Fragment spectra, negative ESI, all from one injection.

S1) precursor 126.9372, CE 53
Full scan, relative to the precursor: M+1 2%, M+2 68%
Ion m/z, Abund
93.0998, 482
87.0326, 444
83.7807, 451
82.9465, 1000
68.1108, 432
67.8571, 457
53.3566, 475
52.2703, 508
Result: Likely inorganic or metal-containing ion. This scan alone may not settle the call. Estimated probability 0.78. Elutes at 28.6 min.

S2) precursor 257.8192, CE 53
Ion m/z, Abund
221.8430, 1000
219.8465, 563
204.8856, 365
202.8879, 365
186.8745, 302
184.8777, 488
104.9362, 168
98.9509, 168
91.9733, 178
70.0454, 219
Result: Likely inorganic or metal-containing ion. Estimated probability 0.80. Elutes at 28.8 min.

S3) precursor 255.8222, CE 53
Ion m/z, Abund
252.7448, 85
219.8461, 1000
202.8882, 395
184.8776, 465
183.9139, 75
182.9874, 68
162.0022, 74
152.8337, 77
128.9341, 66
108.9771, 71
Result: Likely inorganic or metal-containing ion. Estimated probability 0.80. Elutes at 28.8 min.

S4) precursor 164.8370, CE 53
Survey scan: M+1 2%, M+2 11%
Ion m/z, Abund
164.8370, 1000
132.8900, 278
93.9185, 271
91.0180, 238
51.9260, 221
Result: Likely inorganic or metal-containing ion. Estimated probability 0.65. Elutes at 28.8 min.

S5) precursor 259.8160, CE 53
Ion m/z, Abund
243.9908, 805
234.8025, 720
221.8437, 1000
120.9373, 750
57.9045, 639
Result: Likely inorganic or metal-containing ion. Estimated probability 0.65. Elutes at 28.8 min.

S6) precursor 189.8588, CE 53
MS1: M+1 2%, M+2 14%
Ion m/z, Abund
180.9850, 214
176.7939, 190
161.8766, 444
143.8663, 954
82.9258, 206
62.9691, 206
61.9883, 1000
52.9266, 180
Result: Likely inorganic or metal-containing ion. This scan alone may not settle the call. Estimated probability 0.78. Elutes at 28.9 min.

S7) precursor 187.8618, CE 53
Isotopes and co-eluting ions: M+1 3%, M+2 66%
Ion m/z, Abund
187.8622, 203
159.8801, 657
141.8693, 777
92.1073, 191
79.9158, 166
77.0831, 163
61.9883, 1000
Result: Likely inorganic or metal-containing ion. Estimated probability 0.80. Elutes at 29.0 min.

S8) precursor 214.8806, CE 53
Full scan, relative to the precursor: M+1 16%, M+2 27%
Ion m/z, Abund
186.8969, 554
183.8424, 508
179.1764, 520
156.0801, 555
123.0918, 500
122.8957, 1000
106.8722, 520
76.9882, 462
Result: Likely inorganic or metal-containing ion. This scan alone may not settle the call. Estimated probability 0.70. Elutes at 29.0 min.

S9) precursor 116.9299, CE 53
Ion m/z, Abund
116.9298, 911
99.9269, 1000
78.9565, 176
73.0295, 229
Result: Likely inorganic or metal-containing ion. This scan alone may not settle the call. Estimated probability 0.78. The spectrum may be mixed. Elutes at 29.0 min.

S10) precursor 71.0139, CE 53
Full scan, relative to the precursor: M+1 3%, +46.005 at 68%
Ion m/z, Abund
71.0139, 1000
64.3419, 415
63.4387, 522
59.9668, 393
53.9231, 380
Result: Ion formula probably C3H3O2-. Another ion of the same compound would help confirm this. Much of the strong signal is not assigned to this ion. Elutes at 29.0 min.

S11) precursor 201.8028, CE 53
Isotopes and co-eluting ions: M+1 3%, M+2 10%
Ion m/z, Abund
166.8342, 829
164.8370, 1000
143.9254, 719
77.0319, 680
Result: Likely inorganic or metal-containing ion. Estimated probability 0.65. Elutes at 29.1 min.

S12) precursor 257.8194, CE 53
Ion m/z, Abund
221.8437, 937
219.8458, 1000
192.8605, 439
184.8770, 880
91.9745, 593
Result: Likely inorganic or metal-containing ion. Estimated probability 0.80. Elutes at 29.2 min.

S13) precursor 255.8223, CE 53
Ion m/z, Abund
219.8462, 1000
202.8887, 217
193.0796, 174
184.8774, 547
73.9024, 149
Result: Likely inorganic or metal-containing ion. Estimated probability 0.65. Elutes at 29.2 min.

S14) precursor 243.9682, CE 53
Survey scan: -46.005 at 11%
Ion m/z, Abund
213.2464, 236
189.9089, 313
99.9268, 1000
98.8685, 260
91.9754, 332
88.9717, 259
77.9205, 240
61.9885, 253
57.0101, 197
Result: Likely inorganic or metal-containing ion. Estimated probability 0.65. Elutes at 29.2 min.

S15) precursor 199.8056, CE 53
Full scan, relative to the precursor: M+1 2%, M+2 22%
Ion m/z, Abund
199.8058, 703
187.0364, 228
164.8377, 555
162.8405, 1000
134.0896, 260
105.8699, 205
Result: Likely inorganic or metal-containing ion. Estimated probability 0.65. Elutes at 29.3 min.

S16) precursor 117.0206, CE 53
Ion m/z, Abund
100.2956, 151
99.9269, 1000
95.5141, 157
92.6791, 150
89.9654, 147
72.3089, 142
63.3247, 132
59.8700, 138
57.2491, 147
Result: Likely inorganic or metal-containing ion. This scan alone may not settle the call. Estimated probability 0.78. The spectrum may be mixed. Elutes at 29.3 min.

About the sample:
Species: Rattus norvegicus
Acquired on: Thermo Q Exactive Orbitrap
Time: 3 weeks treatment
Material: serum
Dose: 15 mg/kg/day
Health: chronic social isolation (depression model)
Treatment: fluoxetine
Sample: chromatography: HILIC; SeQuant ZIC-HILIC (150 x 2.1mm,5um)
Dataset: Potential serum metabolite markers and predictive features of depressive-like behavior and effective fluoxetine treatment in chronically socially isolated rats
